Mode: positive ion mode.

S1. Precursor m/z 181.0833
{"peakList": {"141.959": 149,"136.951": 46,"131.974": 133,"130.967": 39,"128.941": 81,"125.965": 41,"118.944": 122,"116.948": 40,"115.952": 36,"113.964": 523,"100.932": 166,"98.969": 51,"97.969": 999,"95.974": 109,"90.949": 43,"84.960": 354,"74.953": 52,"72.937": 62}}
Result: Likely inorganic or metal-containing ion. Confidence 0.80. RT 12 s.

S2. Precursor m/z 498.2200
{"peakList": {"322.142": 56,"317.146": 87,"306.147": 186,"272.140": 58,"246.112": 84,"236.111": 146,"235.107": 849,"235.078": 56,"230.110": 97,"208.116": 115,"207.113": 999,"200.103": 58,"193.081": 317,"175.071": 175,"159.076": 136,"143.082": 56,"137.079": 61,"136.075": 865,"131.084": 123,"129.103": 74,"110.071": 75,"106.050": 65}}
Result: Best ion formula, uncertain: C21H32N5O9+. Confidence 0.66. RT 33 s.
Peaks:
- 106.050: C3H8NO3+
- 110.071: C5H8N3+
- 136.075: C8H10NO+
- 143.082: C6H11N2O2+
- 159.076: C6H11N2O3+
- 175.071: C6H11N2O4+
- 193.081: C6H13N2O5+
- 200.103: C8H14N3O3+
- 207.113: C11H15N2O2+
- 235.107: C12H15N2O3+
- 246.112: C14H16NO3+
- 272.140: C15H18N3O2+
- 317.146: C12H21N4O6+ loss of C9H11NO3

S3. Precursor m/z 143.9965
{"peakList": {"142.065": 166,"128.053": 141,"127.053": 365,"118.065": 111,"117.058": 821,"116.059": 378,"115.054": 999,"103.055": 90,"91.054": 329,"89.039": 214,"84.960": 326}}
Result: Unassigned. RT 105 s.

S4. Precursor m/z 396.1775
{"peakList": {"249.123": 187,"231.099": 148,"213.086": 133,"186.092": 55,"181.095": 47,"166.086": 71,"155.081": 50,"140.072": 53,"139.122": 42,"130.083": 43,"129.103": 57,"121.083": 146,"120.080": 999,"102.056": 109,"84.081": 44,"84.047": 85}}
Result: Tentatively Phe-Glu-Thr, CC(O)C(NC(=O)C(CCC(=O)O)NC(=O)C(N)Cc1ccccc1)C(=O)O or a related isomer (C18H25N3O7, [M+H]+). Confidence 0.52. RT 148 s.
Peaks:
- 84.081: C5H10N+
- 120.080: C8H10N+
- 129.103: C6H13N2O+
- 155.081: C7H11N2O2+
- 166.086: C9H12NO2+
- 186.092: C12H12NO+
- 213.086: C9H13N2O4+ loss of C9H13NO3
- 231.099: C12H13N3O2+•
- 249.123: C13H17N2O3+ loss of C5H9NO4
Chance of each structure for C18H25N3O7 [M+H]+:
- Phe-Glu-Thr, CC(O)C(NC(=O)C(CCC(=O)O)NC(=O)C(N)Cc1ccccc1)C(=O)O 0.40
- Glu-Phe-Thr, CC(O)C(NC(=O)C(Cc1ccccc1)NC(=O)C(N)CCC(=O)O)C(=O)O 0.20
- none of these 0.40

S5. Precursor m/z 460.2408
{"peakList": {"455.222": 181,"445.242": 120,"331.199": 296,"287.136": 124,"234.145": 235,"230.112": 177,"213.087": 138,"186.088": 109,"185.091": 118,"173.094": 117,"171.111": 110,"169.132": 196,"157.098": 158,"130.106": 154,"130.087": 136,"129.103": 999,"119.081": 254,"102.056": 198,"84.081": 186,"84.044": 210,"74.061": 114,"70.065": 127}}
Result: Ion C19H34N5O8+, likely [M+H]+ of C19H33N5O8; structure open. A better scan would help confirm this. Confidence 0.85. RT 159 s.
Peaks:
- 70.065: C4H8N+
- 84.044: C4H6NO+
- 84.081: C5H10N+
- 102.056: C4H8NO2+
- 119.081: C4H11N2O2+
- 129.103: C6H13N2O+
- 130.087: C6H12NO2+
- 157.098: C7H13N2O2+
- 185.091: C8H13N2O3+
- 186.088: C7H12N3O3+
- 213.087: C9H13N2O4+
- 234.145: C9H20N3O4+
- 287.136: C11H19N4O5+ loss of C8H15NO3

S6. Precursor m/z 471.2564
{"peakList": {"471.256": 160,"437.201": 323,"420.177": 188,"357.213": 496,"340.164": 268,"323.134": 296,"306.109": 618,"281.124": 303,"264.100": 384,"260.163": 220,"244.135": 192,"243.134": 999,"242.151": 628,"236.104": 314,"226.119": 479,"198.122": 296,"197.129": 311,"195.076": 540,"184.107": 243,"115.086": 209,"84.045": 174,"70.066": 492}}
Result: Ion C20H35N6O7+, likely [M+H]+ of C20H34N6O7; structure open. Confidence 0.84. RT 166 s.
Peaks:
- 84.045: C4H6NO+
- 115.086: C5H11N2O+
- 184.107: C6H12N6O+•
- 195.076: C9H11N2O3+
- 197.129: C10H17N2O2+
- 198.122: C7H14N6O+•
- 226.119: C10H16N3O3+
- 236.104: C11H14N3O3+
- 242.151: C11H20N3O3+
- 243.134: C11H19N2O4+
- 260.163: C14H20N4O+•
- 281.124: C12H17N4O4+ loss of C8H18N2O3
- 323.134: C14H19N4O5+ loss of C6H16N2O2
- 340.164: C17H20N6O2+•
- 357.213: C16H29N4O5+ loss of C4H6N2O2
- 471.256: C20H35N6O7+ precursor
Chance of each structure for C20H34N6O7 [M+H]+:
- CC(C)CC(NC(=O)C(CCC(N)=O)NC(=O)C1CCCN1C(=O)C(N)CC(N)=O)C(=O)O (in silico) 0.12
- CCC(C)C(NC(=O)C(CCC(N)=O)NC(=O)C1CCCN1C(=O)C(N)CC(N)=O)C(=O)O (in silico) 0.07
- none of these 0.81

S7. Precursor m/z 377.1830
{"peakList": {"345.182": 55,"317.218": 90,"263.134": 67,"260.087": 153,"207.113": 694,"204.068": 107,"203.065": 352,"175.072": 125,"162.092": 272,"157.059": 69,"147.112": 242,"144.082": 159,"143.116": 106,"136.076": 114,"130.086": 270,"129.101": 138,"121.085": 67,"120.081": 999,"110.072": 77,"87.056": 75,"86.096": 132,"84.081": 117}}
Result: Low-mass fragments fit 136.076 C8H10NO+, 120.081 C8H10N+, 110.072 C5H8N3+, 87.056 C3H7N2O+, 84.081 C5H10N+. Commonly read as 120.081 (phenylalanine immonium), though other structures fit. RT 174 s.

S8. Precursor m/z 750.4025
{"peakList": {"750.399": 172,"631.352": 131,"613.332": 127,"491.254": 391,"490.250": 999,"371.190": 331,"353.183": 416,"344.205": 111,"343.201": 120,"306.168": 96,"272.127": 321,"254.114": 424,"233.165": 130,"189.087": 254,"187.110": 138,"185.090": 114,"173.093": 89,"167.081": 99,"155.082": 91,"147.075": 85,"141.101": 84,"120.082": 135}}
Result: Low-mass fragments fit 167.081 C8H11N2O2+, 155.082 C7H11N2O2+. RT 203 s.

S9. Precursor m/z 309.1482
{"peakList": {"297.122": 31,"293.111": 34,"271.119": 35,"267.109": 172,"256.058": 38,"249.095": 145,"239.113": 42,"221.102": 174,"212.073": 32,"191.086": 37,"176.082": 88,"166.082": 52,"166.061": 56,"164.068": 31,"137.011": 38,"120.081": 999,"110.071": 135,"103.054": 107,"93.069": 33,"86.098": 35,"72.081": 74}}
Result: Low-mass fragments fit 120.081 C8H10N+, 110.071 C5H8N3+, 103.054 C8H7+, 72.081 C4H10N+. Commonly read as 120.081 (phenylalanine immonium), though other structures fit. RT 205 s.

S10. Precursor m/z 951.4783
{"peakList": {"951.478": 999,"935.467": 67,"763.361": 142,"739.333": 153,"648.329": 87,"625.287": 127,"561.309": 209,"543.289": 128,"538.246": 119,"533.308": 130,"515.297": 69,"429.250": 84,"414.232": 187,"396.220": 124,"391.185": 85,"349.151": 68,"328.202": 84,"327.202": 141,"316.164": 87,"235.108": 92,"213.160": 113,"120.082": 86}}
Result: Best ion formula, uncertain: C42H67N10O15+. Confidence 0.65. RT 224 s.
Peaks:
- 213.160: C11H21N2O2+
- 235.108: C12H15N2O3+
- 316.164: C13H18N9O+
- 328.202: C19H26N3O2+
- 396.220: C13H30N7O7+
- 414.232: C17H36NO10+
- 951.478: C42H67N10O15+ precursor

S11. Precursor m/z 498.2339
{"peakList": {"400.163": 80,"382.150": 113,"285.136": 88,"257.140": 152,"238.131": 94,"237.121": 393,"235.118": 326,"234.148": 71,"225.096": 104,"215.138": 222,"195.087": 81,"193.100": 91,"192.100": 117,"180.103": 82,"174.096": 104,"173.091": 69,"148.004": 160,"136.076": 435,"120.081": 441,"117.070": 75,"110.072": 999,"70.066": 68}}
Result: Low-mass fragments fit 120.081 C8H10N+, 117.070 C9H9+, 110.072 C5H8N3+. Commonly read as 120.081 (phenylalanine immonium), 110.072 (histidine immonium), though other structures fit. RT 226 s.

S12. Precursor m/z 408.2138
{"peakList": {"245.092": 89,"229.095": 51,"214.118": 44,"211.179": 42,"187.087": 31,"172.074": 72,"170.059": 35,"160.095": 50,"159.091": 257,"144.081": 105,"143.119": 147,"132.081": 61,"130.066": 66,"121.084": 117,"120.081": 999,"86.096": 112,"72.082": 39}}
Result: Ion C20H30N3O6+, likely [M+H]+ of C20H29N3O6; structure open. This ion alone may not settle the call. Confidence 0.85. RT 242 s.
Peaks:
- 86.096: C5H12N+
- 120.081: C8H10N+
- 130.066: C9H8N+
- 132.081: C9H10N+
- 143.119: C7H15N2O+
- 144.081: C10H10N+
- 159.091: C10H11N2+
- 214.118: C9H16N3O3+ loss of C11H14O3
- 245.092: C13H13N2O3+ loss of C7H17NO3

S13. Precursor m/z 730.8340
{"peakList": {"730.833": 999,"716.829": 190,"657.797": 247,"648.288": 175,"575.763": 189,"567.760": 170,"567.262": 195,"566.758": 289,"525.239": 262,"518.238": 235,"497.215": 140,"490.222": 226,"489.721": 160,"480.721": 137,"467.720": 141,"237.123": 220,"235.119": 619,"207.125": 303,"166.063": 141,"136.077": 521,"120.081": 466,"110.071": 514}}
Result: Low-mass fragments fit 120.081 C8H10N+, 110.071 C5H8N3+. Commonly read as 120.081 (phenylalanine immonium), 110.071 (histidine immonium), though other structures fit. RT 244 s.

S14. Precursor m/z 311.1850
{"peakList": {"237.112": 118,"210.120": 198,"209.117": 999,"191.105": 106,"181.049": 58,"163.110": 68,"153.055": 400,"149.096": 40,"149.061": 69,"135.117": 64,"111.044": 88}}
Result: Ion C17H27O5+, likely [M+H]+ of C17H26O5; structure open. Confidence 0.89. RT 335 s.
Peaks:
- 111.044: C6H7O2+
- 135.117: C10H15+ loss of C7H12O5
- 149.096: C10H13O+ loss of C7H14O4
- 153.055: C8H9O3+ loss of C9H18O2
- 181.049: C9H9O4+ loss of C8H18O
- 209.117: C12H17O3+ loss of C5H10O2
- 237.112: C13H17O4+ loss of C4H10O

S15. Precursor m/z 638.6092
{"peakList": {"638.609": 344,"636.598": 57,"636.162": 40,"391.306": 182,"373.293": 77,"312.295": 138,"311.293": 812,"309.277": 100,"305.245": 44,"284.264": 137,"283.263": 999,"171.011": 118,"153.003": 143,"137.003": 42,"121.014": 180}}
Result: Best ion formula, uncertain: C40H80NO4+. A better scan would help confirm this. RT 530 s.

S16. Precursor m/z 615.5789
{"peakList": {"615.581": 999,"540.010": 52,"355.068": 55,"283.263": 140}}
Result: Tentatively CCCCCCCCCCCCCCCCCC(=O)NCCNC(=O)CCCCCCCCCCCCCCCCC or a related isomer (C38H76N2O2, [M+Na]+). Likely class: Fatty Acyls. This ion alone may not settle the call. Confidence 0.67. RT 535 s.
Peaks:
- 283.263: C18H35O2+
- 615.581: C38H76N2NaO2+ precursor

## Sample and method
Organism: Acinonyx jubatus
Instrument: maXis
Study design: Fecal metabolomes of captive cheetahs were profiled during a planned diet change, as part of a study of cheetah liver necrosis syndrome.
Material: feces
Extract: 50% methanol
Treatment: beef-only diet
Method: C18 UHPLC, maXis Q-TOF, positive mode
Title: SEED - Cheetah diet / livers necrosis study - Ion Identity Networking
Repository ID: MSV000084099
